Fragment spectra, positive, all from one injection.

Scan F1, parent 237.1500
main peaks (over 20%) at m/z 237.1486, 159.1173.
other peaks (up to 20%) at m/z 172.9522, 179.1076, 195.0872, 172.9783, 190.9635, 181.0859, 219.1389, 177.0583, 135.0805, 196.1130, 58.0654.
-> Composition C14H21O3+; not identified further. This scan alone may not settle the call. It comes off at 3.3 min.

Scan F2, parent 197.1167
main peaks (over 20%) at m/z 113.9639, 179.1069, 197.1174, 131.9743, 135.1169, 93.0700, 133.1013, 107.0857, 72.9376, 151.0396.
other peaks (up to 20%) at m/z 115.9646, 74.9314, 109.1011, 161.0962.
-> Composition C11H17O3+; not identified further. It comes off at 3.4 min.

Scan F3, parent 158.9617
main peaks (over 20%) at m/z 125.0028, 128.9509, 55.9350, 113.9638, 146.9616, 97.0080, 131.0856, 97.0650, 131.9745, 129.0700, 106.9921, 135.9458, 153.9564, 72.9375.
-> Probably not a sample metabolite as such: iron adduct ion, FeC3H5NO3+. It comes off at 3.4 min.

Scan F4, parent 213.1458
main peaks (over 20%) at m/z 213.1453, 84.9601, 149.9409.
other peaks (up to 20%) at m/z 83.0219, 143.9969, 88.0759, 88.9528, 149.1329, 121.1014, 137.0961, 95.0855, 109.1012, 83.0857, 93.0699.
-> No annotation. It comes off at 3.4 min.

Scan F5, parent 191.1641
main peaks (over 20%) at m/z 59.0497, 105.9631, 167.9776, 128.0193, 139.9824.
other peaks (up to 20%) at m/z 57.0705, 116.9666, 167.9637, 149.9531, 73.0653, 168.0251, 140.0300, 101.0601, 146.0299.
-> Likely formula C10H22O3 ([M+H]+, ion C10H23O3+). Some main peaks are unassigned, so the spectrum may be mixed. It comes off at 3.4 min.

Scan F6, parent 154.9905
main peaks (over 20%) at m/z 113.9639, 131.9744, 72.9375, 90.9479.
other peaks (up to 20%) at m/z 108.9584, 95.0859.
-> Reads as inorganic or metal-containing ion. It comes off at 3.4 min.

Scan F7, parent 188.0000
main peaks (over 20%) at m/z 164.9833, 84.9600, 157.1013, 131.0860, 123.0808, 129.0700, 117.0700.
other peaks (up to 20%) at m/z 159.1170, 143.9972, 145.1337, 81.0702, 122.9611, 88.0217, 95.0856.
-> Reads as inorganic or metal-containing ion. This scan alone may not settle the call. It comes off at 3.4 min.

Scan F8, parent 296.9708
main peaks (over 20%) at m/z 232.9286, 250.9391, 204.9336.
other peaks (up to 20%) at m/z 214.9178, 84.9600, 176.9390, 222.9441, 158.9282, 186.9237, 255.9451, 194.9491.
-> Reads as inorganic or metal-containing ion. It comes off at 3.4 min.

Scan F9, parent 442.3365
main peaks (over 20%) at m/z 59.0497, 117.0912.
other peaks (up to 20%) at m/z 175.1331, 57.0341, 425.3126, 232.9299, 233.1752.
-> Likely PPG (7), CC(O)COC(C)COC(C)COC(C)COC(C)COC(C)COC(C)CO (C21H44O8, [M+NH4]+). Likely class: Organooxygen compounds. It comes off at 3.5 min.
Chance of each structure for C21H44O8 [M+NH4]+: PPG (7), CC(O)COC(C)COC(C)COC(C)COC(C)COC(C)COC(C)CO (0.86); CC(O)COCC(C)OCC(C)OCC(C)OCC(C)OCC(C)OCC(C)O (0.03); not listed (0.11)

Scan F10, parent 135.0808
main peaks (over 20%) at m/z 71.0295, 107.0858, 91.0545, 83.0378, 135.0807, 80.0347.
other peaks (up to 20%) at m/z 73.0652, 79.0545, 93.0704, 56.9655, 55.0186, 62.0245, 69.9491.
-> Composition C9H11O+; not identified further. It comes off at 3.5 min.

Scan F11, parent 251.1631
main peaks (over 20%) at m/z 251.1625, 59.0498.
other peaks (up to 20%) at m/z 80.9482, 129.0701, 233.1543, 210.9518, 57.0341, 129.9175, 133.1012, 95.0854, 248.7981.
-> Ranked ion formulas (unconfirmed): C15H23O3+ (65% of fragment height). Low-mass fragments fit 133.1012 C10H13+, 95.0854 C7H11+, 59.0498 C3H7O+, 57.0341 C3H5O+. It comes off at 3.5 min.

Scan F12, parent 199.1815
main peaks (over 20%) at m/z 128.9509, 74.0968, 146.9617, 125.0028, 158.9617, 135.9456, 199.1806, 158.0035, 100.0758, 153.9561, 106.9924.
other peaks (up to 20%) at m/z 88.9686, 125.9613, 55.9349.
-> Ion formula probably C11H23N2O+. This ion alone may not settle the call. Some main peaks are unassigned, so the spectrum may be mixed. It comes off at 3.5 min.

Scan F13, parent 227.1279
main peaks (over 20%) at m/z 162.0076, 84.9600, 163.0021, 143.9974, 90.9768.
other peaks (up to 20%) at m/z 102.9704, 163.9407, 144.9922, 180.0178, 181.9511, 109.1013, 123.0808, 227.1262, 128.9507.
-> Ion formula probably C12H19O4+. This scan alone may not settle the call. Some main peaks are unassigned, so the spectrum may be mixed. It comes off at 3.6 min.

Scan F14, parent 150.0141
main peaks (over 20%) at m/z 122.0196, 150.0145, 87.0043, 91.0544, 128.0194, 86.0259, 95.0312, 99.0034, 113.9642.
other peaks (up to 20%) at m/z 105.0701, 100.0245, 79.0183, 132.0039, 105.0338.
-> Neutral losses: H2O to 132.0039, CO to 122.0196. Low-mass fragments fit 79.0183 C5H3O+. It comes off at 3.6 min.

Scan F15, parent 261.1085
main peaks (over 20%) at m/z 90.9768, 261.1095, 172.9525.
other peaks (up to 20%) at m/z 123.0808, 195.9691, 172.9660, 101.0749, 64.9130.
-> Reads as inorganic or metal-containing ion. It comes off at 3.6 min.

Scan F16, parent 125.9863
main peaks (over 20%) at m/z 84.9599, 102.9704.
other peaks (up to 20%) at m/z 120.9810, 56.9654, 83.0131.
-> Probably not a sample metabolite as such: calcium adduct ion, CaC3H4NO2+. It comes off at 3.6 min.

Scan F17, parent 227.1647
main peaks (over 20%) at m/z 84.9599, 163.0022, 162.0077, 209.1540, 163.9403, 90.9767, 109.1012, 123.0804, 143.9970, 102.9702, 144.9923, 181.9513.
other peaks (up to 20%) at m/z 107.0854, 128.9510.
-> Composition C13H23O3+; not identified further. This scan alone may not settle the call. Some main peaks are unassigned, so the spectrum may be mixed. It comes off at 3.6 min.

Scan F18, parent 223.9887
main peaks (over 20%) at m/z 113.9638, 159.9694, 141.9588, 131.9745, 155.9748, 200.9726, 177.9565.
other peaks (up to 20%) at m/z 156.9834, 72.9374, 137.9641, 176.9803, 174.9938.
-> Reads as inorganic or metal-containing ion. It comes off at 3.6 min.

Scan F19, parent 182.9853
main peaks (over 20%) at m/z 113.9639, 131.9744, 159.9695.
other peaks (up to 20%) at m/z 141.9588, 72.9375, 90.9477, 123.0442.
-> Reads as inorganic or metal-containing ion. It comes off at 3.6 min.

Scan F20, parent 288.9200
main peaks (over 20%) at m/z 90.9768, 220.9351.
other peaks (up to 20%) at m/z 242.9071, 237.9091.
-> Reads as inorganic or metal-containing ion. It comes off at 3.6 min.

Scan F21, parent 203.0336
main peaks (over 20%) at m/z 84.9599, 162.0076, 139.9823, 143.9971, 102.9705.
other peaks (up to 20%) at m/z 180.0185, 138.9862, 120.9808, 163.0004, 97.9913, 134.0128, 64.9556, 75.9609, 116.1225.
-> Probably not a sample metabolite as such: calcium adduct ion, CaC5H11N2O4+. It comes off at 3.6 min.

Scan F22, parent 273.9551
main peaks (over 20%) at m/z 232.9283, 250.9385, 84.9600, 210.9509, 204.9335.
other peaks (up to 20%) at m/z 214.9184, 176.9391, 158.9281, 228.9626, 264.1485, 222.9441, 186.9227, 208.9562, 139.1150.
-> Reads as inorganic or metal-containing ion. It comes off at 3.6 min.

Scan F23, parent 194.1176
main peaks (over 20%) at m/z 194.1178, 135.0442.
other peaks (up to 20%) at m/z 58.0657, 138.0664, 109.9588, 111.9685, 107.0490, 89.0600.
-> [M]+ of C11H16NO2; best candidate, uncertain: (4-carboxyphenyl)methyl-trimethylazanium, C[N+](C)(C)Cc1ccc(C(=O)O)cc1. It comes off at 3.7 min.
Chance of each structure for C11H16NO2 [M]+: (4-carboxyphenyl)methyl-trimethylazanium, C[N+](C)(C)Cc1ccc(C(=O)O)cc1 (0.55); (3-carboxyphenyl)methyl-trimethylazanium, C[N+](C)(C)Cc1cccc(C(=O)O)c1 (0.06); not listed (0.39)

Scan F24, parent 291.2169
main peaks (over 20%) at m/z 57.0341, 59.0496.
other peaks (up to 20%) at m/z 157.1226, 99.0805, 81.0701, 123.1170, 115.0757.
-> Tentatively C=CCOCC(C)OCC(C)OCC(C)OCC(C)O or a related isomer (C15H30O5, [M+H]+). It comes off at 3.7 min.
Chance of each structure for C15H30O5 [M+H]+: C=CCOCC(C)OCC(C)OCC(C)OCC(C)O (0.40); 2-[2-[2-(2-prop-2-enoxypropoxy)propoxy]propoxy]propan-1-ol, C=CCOC(C)COC(C)COC(C)COC(C)CO (0.18); not listed (0.42)

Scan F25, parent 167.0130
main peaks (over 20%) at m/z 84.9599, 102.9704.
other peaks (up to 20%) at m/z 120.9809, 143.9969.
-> Reads as inorganic or metal-containing ion. It comes off at 3.7 min.

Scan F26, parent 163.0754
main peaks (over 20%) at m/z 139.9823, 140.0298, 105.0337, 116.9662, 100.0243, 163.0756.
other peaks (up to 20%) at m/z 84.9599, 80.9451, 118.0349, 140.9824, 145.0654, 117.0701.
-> Ion formula probably C10H11O2+. Some main peaks are unassigned, so the spectrum may be mixed. It comes off at 3.7 min.

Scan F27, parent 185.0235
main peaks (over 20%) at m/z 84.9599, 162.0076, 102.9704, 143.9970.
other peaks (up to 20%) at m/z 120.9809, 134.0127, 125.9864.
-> Probably not a sample metabolite as such: calcium adduct ion, CaC5H9N2O3+. It comes off at 3.7 min.

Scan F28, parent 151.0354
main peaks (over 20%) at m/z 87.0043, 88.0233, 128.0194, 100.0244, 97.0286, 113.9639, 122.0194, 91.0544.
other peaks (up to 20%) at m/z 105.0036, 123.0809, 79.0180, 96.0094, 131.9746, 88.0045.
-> Low-mass fragments fit 97.0286 C5H5O2+. It comes off at 3.7 min.

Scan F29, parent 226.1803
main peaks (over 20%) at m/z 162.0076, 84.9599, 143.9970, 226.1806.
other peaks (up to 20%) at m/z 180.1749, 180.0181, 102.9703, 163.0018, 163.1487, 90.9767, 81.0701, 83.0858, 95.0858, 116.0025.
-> Ion formula probably C13H24NO2+. Some main peaks are unassigned, so the spectrum may be mixed. It comes off at 3.7 min.

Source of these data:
Mass spectrometer: Q Exactive
Run type: blank
Method: C18 positive ESI, Q Exactive
Study: Amerindians UrbanizationGradient
